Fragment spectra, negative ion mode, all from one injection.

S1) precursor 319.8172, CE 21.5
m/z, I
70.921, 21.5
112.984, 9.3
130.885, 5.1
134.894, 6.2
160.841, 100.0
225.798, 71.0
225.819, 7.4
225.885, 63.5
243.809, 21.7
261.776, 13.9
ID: Reads as inorganic or metal-containing ion. RT = 1905 s

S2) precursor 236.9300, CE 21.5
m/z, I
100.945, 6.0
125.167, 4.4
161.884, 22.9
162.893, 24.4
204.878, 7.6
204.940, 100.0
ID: Reads as inorganic or metal-containing ion. RT = 1904 s

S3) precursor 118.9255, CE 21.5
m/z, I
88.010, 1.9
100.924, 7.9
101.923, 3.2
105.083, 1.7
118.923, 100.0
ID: Reads as inorganic or metal-containing ion. The spectrum may be mixed. RT = 1903 s

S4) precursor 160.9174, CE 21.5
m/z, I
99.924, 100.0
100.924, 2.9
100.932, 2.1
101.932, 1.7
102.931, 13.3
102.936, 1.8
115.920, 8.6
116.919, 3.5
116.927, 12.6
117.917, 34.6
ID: Reads as inorganic or metal-containing ion. The spectrum may be mixed. RT = 1902 s

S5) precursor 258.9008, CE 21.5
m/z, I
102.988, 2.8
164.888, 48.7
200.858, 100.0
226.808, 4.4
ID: Reads as inorganic or metal-containing ion. This scan alone may not settle the call. RT = 1903 s

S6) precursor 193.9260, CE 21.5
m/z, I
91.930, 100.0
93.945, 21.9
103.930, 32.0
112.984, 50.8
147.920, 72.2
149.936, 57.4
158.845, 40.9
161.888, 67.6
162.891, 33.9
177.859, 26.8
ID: Reads as inorganic or metal-containing ion. The spectrum may be mixed. RT = 1904 s

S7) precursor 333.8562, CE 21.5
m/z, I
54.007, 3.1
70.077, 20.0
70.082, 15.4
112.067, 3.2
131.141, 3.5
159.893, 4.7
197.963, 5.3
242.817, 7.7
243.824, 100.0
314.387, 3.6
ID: Reads as inorganic or metal-containing ion. This scan alone may not settle the call. RT = 1905 s

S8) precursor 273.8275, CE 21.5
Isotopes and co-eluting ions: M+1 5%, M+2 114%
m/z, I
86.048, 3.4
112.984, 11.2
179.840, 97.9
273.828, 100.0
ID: Reads as inorganic or metal-containing ion. This scan alone may not settle the call. RT = 1904 s

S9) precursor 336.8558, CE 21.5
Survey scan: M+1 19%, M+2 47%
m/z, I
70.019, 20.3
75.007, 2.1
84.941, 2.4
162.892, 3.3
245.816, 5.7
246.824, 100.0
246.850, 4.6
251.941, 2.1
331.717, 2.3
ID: Reads as inorganic or metal-containing ion. RT = 1903 s

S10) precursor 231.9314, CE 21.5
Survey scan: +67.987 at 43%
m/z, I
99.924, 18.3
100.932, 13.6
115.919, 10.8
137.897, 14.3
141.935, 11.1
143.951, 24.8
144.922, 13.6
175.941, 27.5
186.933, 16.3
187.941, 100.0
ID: Reads as inorganic or metal-containing ion. RT = 1905 s

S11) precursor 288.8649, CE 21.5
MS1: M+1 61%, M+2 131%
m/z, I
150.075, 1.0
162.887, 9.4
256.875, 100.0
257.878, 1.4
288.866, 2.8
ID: Reads as inorganic or metal-containing ion. This scan alone may not settle the call. RT = 1903 s

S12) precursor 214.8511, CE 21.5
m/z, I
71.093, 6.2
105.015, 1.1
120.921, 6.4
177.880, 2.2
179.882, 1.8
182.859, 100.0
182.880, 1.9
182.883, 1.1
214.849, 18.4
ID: Reads as inorganic or metal-containing ion. This scan alone may not settle the call. The spectrum may be mixed. RT = 1902 s

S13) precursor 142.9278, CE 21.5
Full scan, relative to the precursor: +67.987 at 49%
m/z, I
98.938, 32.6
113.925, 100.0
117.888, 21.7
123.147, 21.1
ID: Reads as inorganic or metal-containing ion. RT = 1905 s

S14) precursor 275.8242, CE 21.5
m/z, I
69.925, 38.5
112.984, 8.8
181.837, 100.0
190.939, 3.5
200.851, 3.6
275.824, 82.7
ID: Reads as inorganic or metal-containing ion. This scan alone may not settle the call. RT = 1904 s

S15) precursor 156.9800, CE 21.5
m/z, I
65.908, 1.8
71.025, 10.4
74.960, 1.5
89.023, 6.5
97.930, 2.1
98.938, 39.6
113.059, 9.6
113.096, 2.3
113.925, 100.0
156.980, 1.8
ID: Reads as inorganic or metal-containing ion. RT = 1902 s

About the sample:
Source: Solanum lycopersicum
Mass spectrometer: Thermo Q Exactive Plus Orbitrap
Treatment: hypoxia (48 h waterlogging)
Strain: Moneymaker
Material: roots
Method: C30 reversed phase, negative mode
Extract: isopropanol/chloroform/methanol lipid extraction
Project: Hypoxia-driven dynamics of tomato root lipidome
